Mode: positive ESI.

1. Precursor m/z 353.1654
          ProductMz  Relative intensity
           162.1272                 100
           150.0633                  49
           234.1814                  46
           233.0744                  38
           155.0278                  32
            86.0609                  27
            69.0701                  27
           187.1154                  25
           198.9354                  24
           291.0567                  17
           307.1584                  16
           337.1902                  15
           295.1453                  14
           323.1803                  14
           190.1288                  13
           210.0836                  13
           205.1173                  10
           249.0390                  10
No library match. Formula: undetermined. Neutral losses: CH2O2 to 307.1584. By mass alone: 162.1272 C11H16N+, 86.0609 C4H8NO+, 69.0701 C5H9+. Eluted at 763 s.

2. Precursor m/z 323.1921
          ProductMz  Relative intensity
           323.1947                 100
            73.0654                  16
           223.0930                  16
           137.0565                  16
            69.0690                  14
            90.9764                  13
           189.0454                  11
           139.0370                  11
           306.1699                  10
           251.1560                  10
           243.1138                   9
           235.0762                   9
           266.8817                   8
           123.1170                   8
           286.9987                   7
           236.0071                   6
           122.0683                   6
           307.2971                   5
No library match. Formula: undetermined. By mass alone: 123.1170 C9H15+, 73.0654 C4H9O+, 69.0690 C5H9+. Eluted at 768 s.

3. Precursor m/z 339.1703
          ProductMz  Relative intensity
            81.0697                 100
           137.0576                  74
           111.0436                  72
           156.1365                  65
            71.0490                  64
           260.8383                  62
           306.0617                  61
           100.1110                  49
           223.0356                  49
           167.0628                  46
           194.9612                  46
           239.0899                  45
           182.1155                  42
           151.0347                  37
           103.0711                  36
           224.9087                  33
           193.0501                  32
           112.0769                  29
Ion formula probably C20H23N2O3+. Much of the strong signal is not assigned to this ion. Eluted at 776 s.

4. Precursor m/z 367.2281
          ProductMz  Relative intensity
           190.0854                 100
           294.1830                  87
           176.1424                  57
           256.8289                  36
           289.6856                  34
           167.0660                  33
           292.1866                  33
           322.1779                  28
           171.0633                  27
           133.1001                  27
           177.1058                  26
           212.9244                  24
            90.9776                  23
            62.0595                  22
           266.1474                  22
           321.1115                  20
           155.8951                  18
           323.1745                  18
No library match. Formula: undetermined. By mass alone: 133.1001 C10H13+, 62.0595 C2H8NO+. Eluted at 796 s.

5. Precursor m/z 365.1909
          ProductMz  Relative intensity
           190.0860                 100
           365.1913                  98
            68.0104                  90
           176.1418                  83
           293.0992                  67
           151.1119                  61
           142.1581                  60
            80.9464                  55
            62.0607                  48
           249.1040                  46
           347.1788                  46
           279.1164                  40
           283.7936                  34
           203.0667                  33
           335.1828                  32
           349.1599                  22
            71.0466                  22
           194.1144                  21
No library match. Formula: undetermined. Neutral losses: H2O to 347.1788. By mass alone: 151.1119 C10H15O+, 142.1581 C9H20N+, 62.0607 C2H8NO+. Eluted at 804 s.

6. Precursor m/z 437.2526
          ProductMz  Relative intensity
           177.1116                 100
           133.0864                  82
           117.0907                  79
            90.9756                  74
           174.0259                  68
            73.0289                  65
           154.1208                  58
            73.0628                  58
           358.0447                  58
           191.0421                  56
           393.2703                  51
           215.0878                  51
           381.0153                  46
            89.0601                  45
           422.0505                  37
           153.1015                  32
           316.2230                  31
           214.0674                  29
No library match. Formula: undetermined. By mass alone: 133.0864 C6H13O3+, 89.0601 C4H9O2+, 73.0289 C3H5O2+. Eluted at 804 s.

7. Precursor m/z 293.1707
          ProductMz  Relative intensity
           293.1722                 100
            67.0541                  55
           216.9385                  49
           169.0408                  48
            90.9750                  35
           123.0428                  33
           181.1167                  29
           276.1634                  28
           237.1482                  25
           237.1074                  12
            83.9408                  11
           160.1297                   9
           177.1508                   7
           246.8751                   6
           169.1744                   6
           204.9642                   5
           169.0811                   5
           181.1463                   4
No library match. Formula: undetermined. Neutral losses: C4H8 to 237.1074. By mass alone: 67.0541 C5H7+. Eluted at 807 s.

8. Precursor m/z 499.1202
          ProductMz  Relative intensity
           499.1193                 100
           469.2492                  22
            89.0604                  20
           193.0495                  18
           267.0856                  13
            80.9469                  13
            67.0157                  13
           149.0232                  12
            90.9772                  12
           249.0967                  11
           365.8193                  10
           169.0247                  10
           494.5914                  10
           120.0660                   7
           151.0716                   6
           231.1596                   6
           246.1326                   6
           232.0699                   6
Ion formula probably C23H24NaO11+. Eluted at 817 s.

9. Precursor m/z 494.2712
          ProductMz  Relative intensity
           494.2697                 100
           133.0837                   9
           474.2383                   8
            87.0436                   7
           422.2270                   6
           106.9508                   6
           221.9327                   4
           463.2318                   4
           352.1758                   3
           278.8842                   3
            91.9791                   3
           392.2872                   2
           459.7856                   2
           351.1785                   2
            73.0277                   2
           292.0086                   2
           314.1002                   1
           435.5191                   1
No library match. Formula: undetermined. By mass alone: 87.0436 C4H7O2+, 73.0277 C3H5O2+. Eluted at 830 s.

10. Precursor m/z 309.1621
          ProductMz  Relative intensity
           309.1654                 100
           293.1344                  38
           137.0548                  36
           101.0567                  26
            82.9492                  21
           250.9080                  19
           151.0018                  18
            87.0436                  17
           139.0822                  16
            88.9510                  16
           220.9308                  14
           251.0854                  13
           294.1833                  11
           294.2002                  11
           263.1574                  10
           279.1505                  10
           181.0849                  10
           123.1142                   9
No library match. Formula: undetermined. Neutral losses: CH2O to 279.1505, CH2O2 to 263.1574. By mass alone: 87.0436 C4H7O2+. Eluted at 836 s.

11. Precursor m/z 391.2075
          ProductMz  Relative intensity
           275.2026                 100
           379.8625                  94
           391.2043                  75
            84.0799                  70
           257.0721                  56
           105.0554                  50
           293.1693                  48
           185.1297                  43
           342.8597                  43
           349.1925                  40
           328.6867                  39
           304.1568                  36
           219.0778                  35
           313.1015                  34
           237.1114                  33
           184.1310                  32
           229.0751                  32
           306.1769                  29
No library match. Formula: undetermined. By mass alone: 105.0554 C4H9O3+, 84.0799 C5H10N+. Eluted at 839 s.

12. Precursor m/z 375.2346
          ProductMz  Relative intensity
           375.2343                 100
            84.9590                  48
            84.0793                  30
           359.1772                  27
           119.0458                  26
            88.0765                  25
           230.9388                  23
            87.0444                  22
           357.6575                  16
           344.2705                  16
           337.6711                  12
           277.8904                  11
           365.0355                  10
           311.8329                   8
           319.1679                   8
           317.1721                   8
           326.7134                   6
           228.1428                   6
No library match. Formula: undetermined. By mass alone: 88.0765 C4H10NO+, 87.0444 C4H7O2+. Eluted at 847 s.

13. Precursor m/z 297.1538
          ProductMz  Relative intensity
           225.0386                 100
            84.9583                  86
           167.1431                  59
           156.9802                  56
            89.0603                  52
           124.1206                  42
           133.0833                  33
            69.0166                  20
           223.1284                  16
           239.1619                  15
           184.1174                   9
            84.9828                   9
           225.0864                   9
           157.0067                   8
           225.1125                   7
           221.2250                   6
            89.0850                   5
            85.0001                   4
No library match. Formula: undetermined. By mass alone: 167.1431 C11H19O+, 89.0603 C4H9O2+. Eluted at 850 s.

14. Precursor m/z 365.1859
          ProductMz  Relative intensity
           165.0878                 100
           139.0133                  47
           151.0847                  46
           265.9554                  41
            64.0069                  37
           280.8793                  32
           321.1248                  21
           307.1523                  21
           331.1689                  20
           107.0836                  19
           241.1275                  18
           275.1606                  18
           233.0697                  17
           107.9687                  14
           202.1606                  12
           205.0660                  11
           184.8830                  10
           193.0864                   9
Ion formula probably C22H25N2O3+. Much of the strong signal is not assigned to this ion. Eluted at 877 s.

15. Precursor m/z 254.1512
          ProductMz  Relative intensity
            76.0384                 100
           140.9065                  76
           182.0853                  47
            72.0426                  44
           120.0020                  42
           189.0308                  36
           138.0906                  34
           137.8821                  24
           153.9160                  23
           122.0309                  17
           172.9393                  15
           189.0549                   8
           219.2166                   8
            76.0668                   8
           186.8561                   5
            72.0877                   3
Ion formula C12H25KNO2+; adduct and structure open. Another ion of the same compound would help confirm this. Much of the strong signal is not assigned to this ion. Eluted at 890 s.

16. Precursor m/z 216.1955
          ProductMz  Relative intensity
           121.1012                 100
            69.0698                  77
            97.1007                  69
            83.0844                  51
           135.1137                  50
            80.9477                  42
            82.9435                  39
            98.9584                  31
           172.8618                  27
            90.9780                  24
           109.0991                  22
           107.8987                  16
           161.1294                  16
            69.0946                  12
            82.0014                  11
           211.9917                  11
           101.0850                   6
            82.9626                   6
Ion formula C12H26NO2+; adduct and structure open. Much of the strong signal is not assigned to this ion. Eluted at 893 s.

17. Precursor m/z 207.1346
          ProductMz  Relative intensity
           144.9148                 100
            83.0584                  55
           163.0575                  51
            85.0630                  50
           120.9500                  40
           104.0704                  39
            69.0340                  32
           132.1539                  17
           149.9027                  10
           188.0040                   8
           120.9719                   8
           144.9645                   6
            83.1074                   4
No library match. Formula: undetermined. By mass alone: 104.0704 C4H10NO2+, 69.0340 C4H5O+. Eluted at 896 s.

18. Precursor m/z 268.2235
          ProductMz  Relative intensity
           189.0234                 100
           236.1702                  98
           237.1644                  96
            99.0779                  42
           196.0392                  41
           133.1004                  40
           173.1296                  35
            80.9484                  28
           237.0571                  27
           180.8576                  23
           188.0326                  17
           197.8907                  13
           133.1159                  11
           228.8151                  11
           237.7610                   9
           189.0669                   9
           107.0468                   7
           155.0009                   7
Ion formula probably C14H31NNaO2+. Another ion of the same compound would help confirm this. Much of the strong signal is not assigned to this ion. Eluted at 899 s.

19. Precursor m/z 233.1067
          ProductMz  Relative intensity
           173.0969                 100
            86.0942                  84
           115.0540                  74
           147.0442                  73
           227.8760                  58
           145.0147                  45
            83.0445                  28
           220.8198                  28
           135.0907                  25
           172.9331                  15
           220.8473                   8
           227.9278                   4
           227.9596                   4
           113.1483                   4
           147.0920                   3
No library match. Formula: undetermined. Eluted at 907 s.

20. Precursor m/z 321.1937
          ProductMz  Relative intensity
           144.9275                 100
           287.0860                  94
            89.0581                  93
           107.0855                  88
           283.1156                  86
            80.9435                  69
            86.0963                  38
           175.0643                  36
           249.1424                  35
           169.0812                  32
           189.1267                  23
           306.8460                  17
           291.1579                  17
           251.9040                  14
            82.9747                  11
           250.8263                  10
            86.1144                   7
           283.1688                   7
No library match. Formula: undetermined. By mass alone: 107.0855 C8H11+, 86.0963 C5H12N+. Eluted at 926 s.

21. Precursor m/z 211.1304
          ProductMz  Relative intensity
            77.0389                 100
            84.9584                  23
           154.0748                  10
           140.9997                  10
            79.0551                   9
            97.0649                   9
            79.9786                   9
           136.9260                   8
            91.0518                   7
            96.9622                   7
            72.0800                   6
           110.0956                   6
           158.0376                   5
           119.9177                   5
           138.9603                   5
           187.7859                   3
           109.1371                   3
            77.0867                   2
Tentatively 10-Hydroxydecanoic acid, O=C(O)CCCCCCCCCO or a related isomer (C10H20O3, [M+Na]+). Estimated probability 0.67. Eluted at 932 s.
Candidates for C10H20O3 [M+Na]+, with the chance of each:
10-Hydroxydecanoic acid, O=C(O)CCCCCCCCCO: 0.44
2,6-Dimethyl-7-octene-2,3,6-triol, C=CC(C)(O)CCC(O)C(C)(C)O: 0.03
other: 0.53
Assigned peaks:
m/z 77.0389 C6H5+ (C4H15NaO3 lost)
m/z 79.0551 C6H7+ (C4H13NaO3 lost)
m/z 97.0649 C6H9O+ (C4H11NaO2 lost)

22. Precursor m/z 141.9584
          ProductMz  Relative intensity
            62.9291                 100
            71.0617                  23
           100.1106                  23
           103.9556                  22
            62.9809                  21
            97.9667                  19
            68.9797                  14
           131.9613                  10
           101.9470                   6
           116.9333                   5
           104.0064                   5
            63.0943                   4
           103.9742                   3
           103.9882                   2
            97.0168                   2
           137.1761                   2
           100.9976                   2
Reads as inorganic or metal-containing ion. Estimated probability 0.65. Eluted at 948 s.

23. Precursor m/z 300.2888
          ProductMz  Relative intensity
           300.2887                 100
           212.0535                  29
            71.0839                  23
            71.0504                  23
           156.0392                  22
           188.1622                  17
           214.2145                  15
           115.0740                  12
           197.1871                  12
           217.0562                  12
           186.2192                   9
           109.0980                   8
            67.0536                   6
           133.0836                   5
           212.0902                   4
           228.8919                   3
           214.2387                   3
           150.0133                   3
Ion formula probably C18H38NO2+. Eluted at 951 s.

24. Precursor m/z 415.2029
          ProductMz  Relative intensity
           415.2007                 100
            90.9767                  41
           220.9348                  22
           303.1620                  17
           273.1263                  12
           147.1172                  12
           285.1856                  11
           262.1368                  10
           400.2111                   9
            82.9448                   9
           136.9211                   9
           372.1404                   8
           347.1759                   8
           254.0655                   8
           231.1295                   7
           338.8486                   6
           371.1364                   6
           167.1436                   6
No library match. Formula: undetermined. By mass alone: 167.1436 C11H19O+, 147.1172 C11H15+. Eluted at 981 s.

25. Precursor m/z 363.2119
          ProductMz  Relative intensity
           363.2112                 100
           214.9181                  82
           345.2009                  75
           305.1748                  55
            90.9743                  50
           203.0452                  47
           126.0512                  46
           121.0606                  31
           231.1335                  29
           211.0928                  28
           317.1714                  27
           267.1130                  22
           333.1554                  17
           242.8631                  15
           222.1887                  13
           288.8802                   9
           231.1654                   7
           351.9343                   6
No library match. Formula: undetermined. Neutral losses: H2O to 345.2009, C2H6O to 317.1714. Eluted at 989 s.

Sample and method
Sample origin: Homo sapiens
Instrument: 6540 Q-TOF LC/MS
Treatment: unstimulated control
Material: MAIT cells (CD161+ TCR Va7.2+), intracellular extract
Time: 16 h
Title: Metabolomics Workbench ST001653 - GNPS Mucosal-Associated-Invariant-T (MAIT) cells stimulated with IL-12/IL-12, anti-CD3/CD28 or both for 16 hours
